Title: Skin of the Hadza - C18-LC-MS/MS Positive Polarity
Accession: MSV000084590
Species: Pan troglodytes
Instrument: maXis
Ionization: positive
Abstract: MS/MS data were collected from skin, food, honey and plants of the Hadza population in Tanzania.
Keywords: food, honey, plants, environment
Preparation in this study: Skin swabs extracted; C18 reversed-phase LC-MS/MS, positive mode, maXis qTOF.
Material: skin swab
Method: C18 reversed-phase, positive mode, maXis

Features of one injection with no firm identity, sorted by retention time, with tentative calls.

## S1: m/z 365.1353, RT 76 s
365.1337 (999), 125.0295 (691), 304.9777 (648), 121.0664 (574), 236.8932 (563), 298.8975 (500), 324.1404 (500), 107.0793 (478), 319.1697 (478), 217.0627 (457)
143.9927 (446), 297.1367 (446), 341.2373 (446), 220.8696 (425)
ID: Best ion formula, uncertain: C20H22NaO5+. This ion alone may not settle the call. Much of the strong signal is not assigned to this ion.

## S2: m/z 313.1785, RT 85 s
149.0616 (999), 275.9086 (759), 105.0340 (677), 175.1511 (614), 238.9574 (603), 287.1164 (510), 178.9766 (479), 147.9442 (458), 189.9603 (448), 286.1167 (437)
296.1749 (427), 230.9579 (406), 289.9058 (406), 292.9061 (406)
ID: Best ion formula, uncertain: C18H26NaO3+. This ion alone may not settle the call. Much of the strong signal is not assigned to this ion.

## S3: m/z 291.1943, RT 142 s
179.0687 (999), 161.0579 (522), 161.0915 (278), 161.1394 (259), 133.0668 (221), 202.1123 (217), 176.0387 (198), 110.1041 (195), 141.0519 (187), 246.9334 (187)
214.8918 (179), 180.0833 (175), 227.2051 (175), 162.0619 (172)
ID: The ion is C18H27O3+. A better scan would help confirm this. Much of the strong signal is not assigned to this ion.

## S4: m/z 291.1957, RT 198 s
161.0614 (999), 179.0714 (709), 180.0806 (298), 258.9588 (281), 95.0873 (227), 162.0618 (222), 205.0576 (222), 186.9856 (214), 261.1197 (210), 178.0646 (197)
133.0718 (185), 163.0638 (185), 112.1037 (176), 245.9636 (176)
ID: [M+H]+ of C18H26O3; a weak lead is Octinoxate, CCCCC(CC)COC(=O)C=Cc1ccc(OC)cc1 or something close to it. Much of the strong signal is not assigned to this ion.

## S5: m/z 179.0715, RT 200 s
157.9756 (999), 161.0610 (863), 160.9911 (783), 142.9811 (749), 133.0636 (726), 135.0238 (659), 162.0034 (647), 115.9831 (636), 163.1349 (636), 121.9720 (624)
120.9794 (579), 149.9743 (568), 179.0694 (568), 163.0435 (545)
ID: The ion is C10H11O3+. A better scan would help confirm this. Much of the strong signal is not assigned to this ion.

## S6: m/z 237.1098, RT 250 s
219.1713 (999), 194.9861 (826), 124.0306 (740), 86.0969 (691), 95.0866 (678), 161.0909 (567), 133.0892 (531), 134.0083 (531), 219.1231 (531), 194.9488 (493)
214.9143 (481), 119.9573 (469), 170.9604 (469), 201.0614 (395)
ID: Fragments with one fitting formula: 95.0866 C7H11+, 86.0969 C5H12N+.

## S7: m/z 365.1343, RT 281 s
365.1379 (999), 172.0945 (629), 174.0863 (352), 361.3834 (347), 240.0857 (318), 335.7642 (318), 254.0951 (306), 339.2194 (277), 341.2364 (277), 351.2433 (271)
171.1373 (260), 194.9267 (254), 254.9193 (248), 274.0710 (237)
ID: Neutral losses: C3H9NO2 to 274.0710. Fragments with one fitting formula: 174.0863 C6H12N3O3+.

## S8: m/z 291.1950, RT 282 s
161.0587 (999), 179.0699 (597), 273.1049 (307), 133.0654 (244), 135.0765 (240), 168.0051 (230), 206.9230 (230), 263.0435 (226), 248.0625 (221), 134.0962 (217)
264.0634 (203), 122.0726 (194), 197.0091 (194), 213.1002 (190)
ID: Best ion formula, uncertain: C18H27O3+. Much of the strong signal is not assigned to this ion.
